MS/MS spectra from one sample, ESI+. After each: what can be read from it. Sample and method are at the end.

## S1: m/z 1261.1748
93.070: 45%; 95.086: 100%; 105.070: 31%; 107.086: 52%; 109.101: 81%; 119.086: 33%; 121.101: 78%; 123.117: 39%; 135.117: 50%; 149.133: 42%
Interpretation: By mass alone: 149.133 C11H17+, 135.117 C10H15+, 123.117 C9H15+, 121.101 C9H13+, 119.086 C9H11+, 109.101 C8H13+, 107.086 C8H11+, 105.070 C8H9+, 95.086 C7H11+, 93.070 C7H9+. RT = 16.3 min

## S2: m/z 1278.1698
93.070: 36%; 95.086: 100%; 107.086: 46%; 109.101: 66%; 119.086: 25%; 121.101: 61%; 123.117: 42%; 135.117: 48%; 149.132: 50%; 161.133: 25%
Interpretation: By mass alone: 161.133 C12H17+, 149.132 C11H17+, 135.117 C10H15+, 123.117 C9H15+, 121.101 C9H13+, 119.086 C9H11+, 109.101 C8H13+, 107.086 C8H11+, 95.086 C7H11+, 93.070 C7H9+. RT = 16.4 min

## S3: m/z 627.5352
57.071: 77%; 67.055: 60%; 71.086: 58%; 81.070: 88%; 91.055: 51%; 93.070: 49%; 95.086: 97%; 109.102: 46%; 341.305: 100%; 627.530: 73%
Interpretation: By mass alone: 109.102 C8H13+, 95.086 C7H11+, 93.070 C7H9+, 91.055 C7H7+, 81.070 C6H9+, 71.086 C5H11+, 67.055 C5H7+, 57.071 C4H9+. RT = 16.4 min

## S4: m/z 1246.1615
93.070: 31% "C7H9+"; 95.086: 100% "C7H11+"; 107.086: 45% "C8H11+"; 109.101: 71% "C8H13+"; 121.101: 61% "C9H13+"; 123.117: 44% "C9H15+"; 135.117: 43% "C10H15+"; 149.133: 46% "C11H17+"; 163.148: 34% "C12H19+"; 1246.161: 69% "C90H149O+ (precursor)"
Interpretation: C90H149O+; most likely C90H148O as [M+H]+. No structure assigned. Estimated probability 0.80. RT = 16.4 min.
Chance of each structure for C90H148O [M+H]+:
- Dolichol-18, CC(C)=CCCC(C)=CCCC(C)=CCCC(C)=CCCC(C)=CCCC(C)=CCCC(C)=CCCC(C)=CCCC(C)=CCCC(C)=CCCC(C)=CCCC(C)=CCCC(C)=CCCC(C)=CCCC(C)=CCCC(C)=CCCC(C)=CCCC(C)CCO (0.47)
- something else (0.53)

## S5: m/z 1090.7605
81.070: 52% "C6H9+"; 95.086: 41% "C7H11+"; 100.112: 59% "C6H14N+"; 114.092: 47% "C6H12NO+"; 142.086: 81% "C7H12NO2+"; 156.102: 57% "C8H14NO2+"; 199.144: 67% "C10H19N2O2+"; 224.164: 100% "C13H22NO2+"; 298.212: 42%; 425.313: 46%
Interpretation: C55H100N11O11+; most likely C55H99N11O11 as [M+H]+. No structure assigned. Estimated probability 0.76. RT = 16.5 min.
Chance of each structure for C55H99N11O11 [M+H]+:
- CCC1NC(=O)CN(C)C(=O)C(C(C)C)N(C)C(=O)C(CC(C)C)N(C)C(=O)C(CC(C)C)N(C)C(=O)C(C)NC(=O)C(C)NC(=O)C(CC(C)C)N(C)C(=O)C(C(C)C)NC(=O)C(CC(C)C)N(C)C(=O)CN(C)C1=O (0.17)
- something else (0.83)

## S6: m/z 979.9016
69.070: 2% "C5H9+"; 71.086: 4% "C5H11+"; 81.070: 2% "C6H9+"; 83.086: 2% "C6H11+"; 85.102: 4% "C6H13+"; 95.086: 3% "C7H11+"; 97.102: 2% "C7H13+"; 214.782: 6%; 706.681: 2%; 979.902: 100% "C63H120NaO5+ (precursor)"
Interpretation: Ion formula C63H120NaO5+; adduct and structure open. Likely class: Glycerolipids. Another ion of the same compound would help confirm this. Estimated probability 0.93. RT = 16.5 min

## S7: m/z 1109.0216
81.070: 40% "C6H9+"; 83.086: 13% "C6H11+"; 93.070: 13% "C7H9+"; 95.086: 41% "C7H11+"; 97.102: 16% "C7H13+"; 107.086: 12% "C8H11+"; 109.102: 24% "C8H13+"; 123.117: 17% "C9H15+"; 599.503: 64%; 811.754: 100% "C54H99O4+"
Interpretation: Tentative composition C72H134NO6+. RT = 16.5 min

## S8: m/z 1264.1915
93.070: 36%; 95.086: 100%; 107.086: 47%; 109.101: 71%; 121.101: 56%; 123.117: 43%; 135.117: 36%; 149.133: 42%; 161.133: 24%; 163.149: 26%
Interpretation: By mass alone: 163.149 C12H19+, 161.133 C12H17+, 149.133 C11H17+, 135.117 C10H15+, 123.117 C9H15+, 121.101 C9H13+, 109.101 C8H13+, 107.086 C8H11+, 95.086 C7H11+, 93.070 C7H9+. RT = 16.5 min

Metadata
Species: Mus musculus
MS platform: Thermo Q Exactive HF-X Orbitrap
Study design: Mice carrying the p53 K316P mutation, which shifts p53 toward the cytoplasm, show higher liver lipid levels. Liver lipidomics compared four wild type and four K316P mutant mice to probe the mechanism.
Strain: C57BL/6J
Material: liver
Genotype: wild type
Method: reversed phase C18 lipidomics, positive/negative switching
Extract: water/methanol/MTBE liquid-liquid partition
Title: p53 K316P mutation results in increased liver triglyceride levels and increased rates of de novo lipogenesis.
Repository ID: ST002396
